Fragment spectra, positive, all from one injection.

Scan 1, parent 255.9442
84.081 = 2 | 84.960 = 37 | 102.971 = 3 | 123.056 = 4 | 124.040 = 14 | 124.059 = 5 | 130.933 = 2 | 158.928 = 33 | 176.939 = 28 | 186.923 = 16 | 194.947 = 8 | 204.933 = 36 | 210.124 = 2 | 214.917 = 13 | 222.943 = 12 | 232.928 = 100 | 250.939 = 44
Reads as inorganic or metal-containing ion. Confidence 0.80. tR 0.3 min.

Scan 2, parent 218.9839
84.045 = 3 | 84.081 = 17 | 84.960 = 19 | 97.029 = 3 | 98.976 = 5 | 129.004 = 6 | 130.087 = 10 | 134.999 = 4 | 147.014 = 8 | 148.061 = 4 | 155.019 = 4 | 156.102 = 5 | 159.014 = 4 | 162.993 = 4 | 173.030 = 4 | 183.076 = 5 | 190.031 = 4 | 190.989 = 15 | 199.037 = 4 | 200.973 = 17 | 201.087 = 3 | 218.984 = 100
Reads as inorganic or metal-containing ion. A better scan would help confirm this. Confidence 0.64. tR 0.4 min.

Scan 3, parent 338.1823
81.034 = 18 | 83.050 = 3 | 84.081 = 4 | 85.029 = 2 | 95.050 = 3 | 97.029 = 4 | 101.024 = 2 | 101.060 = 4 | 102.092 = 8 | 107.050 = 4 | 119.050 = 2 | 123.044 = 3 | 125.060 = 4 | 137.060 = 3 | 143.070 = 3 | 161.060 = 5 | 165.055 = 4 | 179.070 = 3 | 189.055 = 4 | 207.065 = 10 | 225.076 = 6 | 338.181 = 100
Small ions: 123.044 C7H7O2+, 107.050 C7H7O+, 102.092 C5H12NO+, 101.060 C5H9O2+, 101.024 C4H5O3+, 97.029 C5H5O2+, 95.050 C6H7O+, 85.029 C4H5O2+, 84.081 C5H10N+, 83.050 C5H7O+, 81.034 C5H5O+. tR 0.4 min.

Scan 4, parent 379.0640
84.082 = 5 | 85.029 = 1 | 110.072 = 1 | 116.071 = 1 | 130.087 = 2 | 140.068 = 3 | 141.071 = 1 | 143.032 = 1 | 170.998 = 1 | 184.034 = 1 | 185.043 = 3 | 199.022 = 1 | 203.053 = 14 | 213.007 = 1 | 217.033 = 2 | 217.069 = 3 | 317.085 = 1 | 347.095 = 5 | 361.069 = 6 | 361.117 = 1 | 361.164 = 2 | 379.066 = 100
Small ions: 130.087 C6H12NO2+, 116.071 C5H10NO2+, 110.072 C5H8N3+, 85.029 C4H5O2+, 84.082 C5H10N+. tR 0.4 min.

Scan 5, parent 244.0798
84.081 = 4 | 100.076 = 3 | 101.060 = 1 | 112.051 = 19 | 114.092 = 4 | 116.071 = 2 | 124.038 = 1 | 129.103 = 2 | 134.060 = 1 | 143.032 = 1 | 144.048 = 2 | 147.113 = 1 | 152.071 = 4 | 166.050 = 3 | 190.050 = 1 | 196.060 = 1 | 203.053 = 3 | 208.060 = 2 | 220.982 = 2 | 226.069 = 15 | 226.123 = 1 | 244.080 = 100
Likely formula C8H15NO6 ([M+Na]+, ion C8H15NNaO6+). Confidence 0.97. tR 0.4 min.
Possible structures for C8H15NO6 [M+Na]+ (probability): N-Acetyl-D-Mannosamine, CC(=O)NC(C=O)C(O)C(O)C(O)CO 0.29 | N-acetylglucosamine, CC(=O)NC1C(O)OC(CO)C(O)C1O 0.08 | something else 0.63
Peaks: m/z 84.081 C5H10N+ | m/z 100.076 C5H10NO+ | m/z 101.060 C5H9O2+ | m/z 114.092 C6H12NO+ | m/z 116.071 C5H10NO2+ | m/z 124.038 C4H7NNaO2+ | m/z 134.060 C8H8NO+ | m/z 143.032 C4H8NaO4+ | m/z 152.071 C8H10NO2+ (loss of H5NaO4) | m/z 166.050 C8H8NO3+ (loss of H7NaO3) | m/z 196.060 C7H11NNaO4+ (loss of CH4O2) | m/z 203.053 C6H12NaO6+ (loss of C2H3N) | m/z 226.069 C8H13NNaO5+ (loss of H2O) | m/z 244.080 C8H15NNaO6+ precursor

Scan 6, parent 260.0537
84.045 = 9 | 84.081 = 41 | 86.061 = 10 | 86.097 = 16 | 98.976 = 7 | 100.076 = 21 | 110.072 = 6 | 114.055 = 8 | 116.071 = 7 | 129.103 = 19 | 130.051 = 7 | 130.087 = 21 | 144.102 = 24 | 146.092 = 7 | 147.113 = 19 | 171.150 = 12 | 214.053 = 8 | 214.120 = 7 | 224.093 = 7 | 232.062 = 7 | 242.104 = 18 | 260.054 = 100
Small ions: 130.051 C5H8NO3+, 116.071 C5H10NO2+, 114.055 C5H8NO2+, 100.076 C5H10NO+, 86.061 C4H8NO+, 84.045 C4H6NO+. tR 0.4 min.

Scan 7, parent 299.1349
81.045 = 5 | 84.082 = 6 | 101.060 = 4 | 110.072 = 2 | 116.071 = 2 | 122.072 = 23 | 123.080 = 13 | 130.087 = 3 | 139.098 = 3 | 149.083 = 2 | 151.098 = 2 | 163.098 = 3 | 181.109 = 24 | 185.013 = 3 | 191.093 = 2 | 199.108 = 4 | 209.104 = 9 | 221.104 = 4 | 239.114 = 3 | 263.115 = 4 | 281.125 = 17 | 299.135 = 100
Losses from the precursor: H2O to 281.125, 2 H2O to 263.115, C2H4O2 to 239.114. Ranked ion formulas (unconfirmed): C12H19N4O5+ (score 0.80, explains 96%). If right, neutral C12H18N4O5, [M+H]+. Assuming C12H19N4O5+: main product ions: 281.125 C12H17N4O4+, 263.115 C12H15N4O3+, 239.114 C10H15N4O3+, 221.104 C10H13N4O2+, 209.104 C9H13N4O2+, 199.108 C9H15N2O3+, 191.093 C9H11N4O+, 181.109 C8H13N4O+, 151.098 C7H11N4+, 149.083 C7H9N4+, 139.098 C6H11N4+, 130.087 C6H12NO2+, 122.072 C6H8N3+, 116.071 C5H10NO2+, 110.072 C5H8N3+, 101.060 C5H9O2+, 84.082 C5H10N+, 81.045 C4H5N2+. tR 0.4 min.

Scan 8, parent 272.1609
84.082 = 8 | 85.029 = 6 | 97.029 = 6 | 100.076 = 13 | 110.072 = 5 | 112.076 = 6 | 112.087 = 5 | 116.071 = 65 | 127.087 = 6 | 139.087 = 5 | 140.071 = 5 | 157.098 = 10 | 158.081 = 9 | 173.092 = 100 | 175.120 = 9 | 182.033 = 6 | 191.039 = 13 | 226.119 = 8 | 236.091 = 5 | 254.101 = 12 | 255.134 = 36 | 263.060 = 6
Likely formula C12H21N3O4 ([M+H]+, ion C12H22N3O4+). Confidence 0.84. tR 0.4 min.
Peaks: m/z 84.082 C5H10N+ | m/z 85.029 C4H5O2+ | m/z 97.029 C5H5O2+ | m/z 100.076 C5H10NO+ | m/z 110.072 C5H8N3+ | m/z 112.076 C6H10NO+ | m/z 112.087 C5H10N3+ | m/z 116.071 C5H10NO2+ | m/z 127.087 C6H11N2O+ | m/z 139.087 C7H11N2O+ | m/z 140.071 C7H10NO2+ | m/z 157.098 C7H13N2O2+ | m/z 158.081 C7H12NO3+ | m/z 173.092 C7H13N2O3+ (loss of C5H9NO) | m/z 226.119 C10H16N3O3+ (loss of C2H6O)

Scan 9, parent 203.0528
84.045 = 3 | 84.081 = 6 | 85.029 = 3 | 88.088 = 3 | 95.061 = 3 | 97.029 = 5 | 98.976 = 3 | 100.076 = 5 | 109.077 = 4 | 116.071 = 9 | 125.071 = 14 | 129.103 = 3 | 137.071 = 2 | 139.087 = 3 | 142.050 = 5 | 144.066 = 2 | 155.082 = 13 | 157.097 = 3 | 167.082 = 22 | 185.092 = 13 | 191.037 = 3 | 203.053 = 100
Small ions: 95.061 C5H7N2+, 84.045 C4H6NO+. tR 0.4 min.

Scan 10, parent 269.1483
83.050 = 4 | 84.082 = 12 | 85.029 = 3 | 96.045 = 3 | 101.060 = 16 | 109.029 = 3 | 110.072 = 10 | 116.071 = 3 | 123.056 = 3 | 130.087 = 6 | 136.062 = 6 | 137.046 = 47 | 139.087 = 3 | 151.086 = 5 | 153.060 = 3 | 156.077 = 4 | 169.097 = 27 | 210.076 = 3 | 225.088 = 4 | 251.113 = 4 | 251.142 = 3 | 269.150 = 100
Small ions: 139.087 C7H11N2O+, 130.087 C6H12NO2+, 116.071 C5H10NO2+, 110.072 C5H8N3+, 109.029 C6H5O2+, 101.060 C5H9O2+, 85.029 C4H5O2+, 84.082 C5H10N+, 83.050 C5H7O+. tR 0.4 min.

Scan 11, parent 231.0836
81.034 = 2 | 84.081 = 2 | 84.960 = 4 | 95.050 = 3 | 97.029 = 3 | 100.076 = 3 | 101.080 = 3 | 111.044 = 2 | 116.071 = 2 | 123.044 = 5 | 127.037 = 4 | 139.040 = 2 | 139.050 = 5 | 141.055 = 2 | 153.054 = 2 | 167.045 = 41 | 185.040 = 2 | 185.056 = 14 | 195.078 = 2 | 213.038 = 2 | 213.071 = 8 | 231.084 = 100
Best ion formula, uncertain: C8H16NaO6+. The call may need more than this one scan. tR 0.5 min.

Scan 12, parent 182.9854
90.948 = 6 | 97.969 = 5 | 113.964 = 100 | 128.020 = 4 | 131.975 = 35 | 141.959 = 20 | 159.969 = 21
Reads as inorganic or metal-containing ion. Confidence 0.80. tR 0.5 min.

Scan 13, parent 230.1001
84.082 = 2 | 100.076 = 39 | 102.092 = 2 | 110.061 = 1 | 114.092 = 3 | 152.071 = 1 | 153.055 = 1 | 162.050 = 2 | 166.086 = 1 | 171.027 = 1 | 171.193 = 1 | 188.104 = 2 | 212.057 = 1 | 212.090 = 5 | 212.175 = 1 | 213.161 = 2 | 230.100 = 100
Losses from the precursor: H2O to 212.090. Ranked ion formulas (unconfirmed): C8H17NNaO5+ (score 0.55, explains 67%). If right, neutral C8H17NO5, [M+Na]+. Assuming C8H17NNaO5+: assigned ions: 212.090 C8H15NNaO4+, 114.092 C6H12NO+, 102.092 C5H12NO+, 100.076 C5H10NO+, 84.082 C5H10N+. tR 0.5 min.

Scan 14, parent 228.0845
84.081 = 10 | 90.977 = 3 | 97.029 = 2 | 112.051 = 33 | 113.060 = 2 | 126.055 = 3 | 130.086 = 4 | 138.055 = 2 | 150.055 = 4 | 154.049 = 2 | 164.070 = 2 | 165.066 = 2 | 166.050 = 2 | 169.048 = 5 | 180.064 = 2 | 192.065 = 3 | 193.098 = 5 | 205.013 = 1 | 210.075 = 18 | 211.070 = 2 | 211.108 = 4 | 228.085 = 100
Composition C8H15NNaO5+; not identified further. A better scan would help confirm this. tR 0.5 min.

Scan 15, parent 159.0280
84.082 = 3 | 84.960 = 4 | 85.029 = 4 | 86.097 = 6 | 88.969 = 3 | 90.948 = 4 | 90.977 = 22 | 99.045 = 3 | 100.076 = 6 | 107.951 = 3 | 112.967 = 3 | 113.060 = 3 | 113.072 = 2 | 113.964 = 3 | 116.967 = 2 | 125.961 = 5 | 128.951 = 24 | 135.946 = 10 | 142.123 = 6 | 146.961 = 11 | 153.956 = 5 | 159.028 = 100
Reads as inorganic or metal-containing ion. Confidence 0.80. tR 0.5 min.

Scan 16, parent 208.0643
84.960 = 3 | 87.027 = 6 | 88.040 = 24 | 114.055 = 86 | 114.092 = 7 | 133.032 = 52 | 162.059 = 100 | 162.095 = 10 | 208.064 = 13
Likely 2-(carboxymethylamino)-4-methylsulfanylbutanoic acid, CSCCC(NCC(=O)O)C(=O)O (C7H13NO4S, [M+H]+). Confidence 0.74. tR 0.5 min.
Possible structures for C7H13NO4S [M+H]+ (probability): 2-(carboxymethylamino)-4-methylsulfanylbutanoic acid, CSCCC(NCC(=O)O)C(=O)O 0.74 | something else 0.26
Peaks: m/z 87.027 C4H7S+ | m/z 88.040 C3H6NO2+ | m/z 114.055 C5H8NO2+ (loss of C2H6O2S) | m/z 114.092 C6H12NO+ (loss of CH2O3S) | m/z 133.032 C5H9O2S+ (*C(CCSC)C(=O)O) | m/z 162.059 C6H12NO2S+ (loss of CH2O2) | m/z 208.064 C7H14NO4S+ precursor

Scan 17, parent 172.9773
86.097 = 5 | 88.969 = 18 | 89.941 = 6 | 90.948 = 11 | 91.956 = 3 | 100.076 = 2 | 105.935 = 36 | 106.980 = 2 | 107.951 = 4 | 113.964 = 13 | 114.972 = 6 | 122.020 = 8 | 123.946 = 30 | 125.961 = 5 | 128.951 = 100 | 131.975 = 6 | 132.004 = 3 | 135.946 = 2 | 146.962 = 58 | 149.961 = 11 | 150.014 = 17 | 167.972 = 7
Reads as inorganic or metal-containing ion. Confidence 0.80. tR 0.6 min.

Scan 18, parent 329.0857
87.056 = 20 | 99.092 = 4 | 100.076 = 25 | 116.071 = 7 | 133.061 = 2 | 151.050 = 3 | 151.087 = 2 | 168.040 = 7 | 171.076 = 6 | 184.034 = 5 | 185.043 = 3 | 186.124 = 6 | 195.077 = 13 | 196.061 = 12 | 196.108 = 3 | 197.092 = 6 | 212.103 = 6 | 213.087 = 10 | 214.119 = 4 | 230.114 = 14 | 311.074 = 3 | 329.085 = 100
Small ions: 171.076 C7H11N2O3+, 116.071 C5H10NO2+, 100.076 C5H10NO+, 99.092 C5H11N2+, 87.056 C3H7N2O+. tR 0.7 min.

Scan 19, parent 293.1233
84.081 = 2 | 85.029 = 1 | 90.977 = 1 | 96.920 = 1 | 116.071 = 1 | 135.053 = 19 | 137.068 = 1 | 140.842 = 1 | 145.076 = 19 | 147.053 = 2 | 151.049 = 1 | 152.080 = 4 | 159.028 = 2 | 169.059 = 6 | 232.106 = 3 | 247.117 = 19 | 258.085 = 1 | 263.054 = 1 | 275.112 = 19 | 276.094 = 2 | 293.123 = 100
Likely formula C11H18N4O4 ([M+Na]+, ion C11H18N4NaO4+). A better scan would help confirm this. Confidence 0.85. tR 0.7 min.
Peaks: m/z 84.081 C5H10N+ | m/z 85.029 C4H5O2+ | m/z 116.071 C5H10NO2+ | m/z 135.053 C5H8N2NaO+ | m/z 145.076 C9H9N2+ | m/z 147.053 C6H8N2NaO+ | m/z 151.049 C5H8N2NaO2+ | m/z 152.080 C5H11N3NaO+ | m/z 159.028 C5H4N4NaO+ | m/z 169.059 C5H10N2NaO3+ | m/z 232.106 C10H15N3NaO2+ (loss of CH3NO2) | m/z 247.117 C10H16N4NaO2+ (loss of CH2O2) | m/z 275.112 C11H16N4NaO3+ (loss of H2O) | m/z 293.123 C11H18N4NaO4+ precursor

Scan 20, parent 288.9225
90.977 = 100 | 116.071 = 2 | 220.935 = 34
Reads as inorganic or metal-containing ion. Confidence 0.80. tR 0.8 min.

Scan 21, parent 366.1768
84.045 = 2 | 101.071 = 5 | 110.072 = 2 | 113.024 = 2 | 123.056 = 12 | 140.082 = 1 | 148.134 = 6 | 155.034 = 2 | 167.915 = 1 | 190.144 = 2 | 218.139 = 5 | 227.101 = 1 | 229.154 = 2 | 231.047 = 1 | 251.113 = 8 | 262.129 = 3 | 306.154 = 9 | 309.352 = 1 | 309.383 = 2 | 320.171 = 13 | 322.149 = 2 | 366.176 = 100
Losses from the precursor: CH2O2 to 320.171, C6H8O6 to 190.144. Small ions: 148.134 C7H18NO2+, 140.082 C6H10N3O+, 123.056 C6H7N2O+, 113.024 C5H5O3+, 110.072 C5H8N3+, 101.071 C4H9N2O+, 84.045 C4H6NO+. tR 0.8 min.

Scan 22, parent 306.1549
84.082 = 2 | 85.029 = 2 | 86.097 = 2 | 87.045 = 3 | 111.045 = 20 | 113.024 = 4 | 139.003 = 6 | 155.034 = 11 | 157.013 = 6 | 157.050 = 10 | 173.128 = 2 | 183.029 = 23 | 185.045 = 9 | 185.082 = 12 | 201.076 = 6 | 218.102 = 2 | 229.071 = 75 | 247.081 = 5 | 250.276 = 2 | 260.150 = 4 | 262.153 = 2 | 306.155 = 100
Best ion formula, uncertain: C13H24NO7+. Confidence 0.81. tR 0.9 min.
Peaks: m/z 111.045 C6H7O2+ | m/z 113.024 C5H5O3+ | m/z 155.034 C7H7O4+ | m/z 157.013 C6H5O5+ | m/z 157.050 C7H9O4+ | m/z 185.082 C9H13O4+ | m/z 201.076 C9H13O5+ | m/z 229.071 C10H13O6+ (loss of C3H11NO) | m/z 247.081 C10H15O7+ (loss of C3H9N) | m/z 260.150 C12H22NO5+ (loss of CH2O2) | m/z 306.155 C13H24NO7+ precursor

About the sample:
Sample origin: Mus musculus
MS platform: Q Exactive
Extract: methanol-water (4:1)
Material: feces
Health: healthy
Method: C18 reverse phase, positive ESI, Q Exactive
Time: day 96
Treatment: iron-enriched diet (0.6% Fe)
Study: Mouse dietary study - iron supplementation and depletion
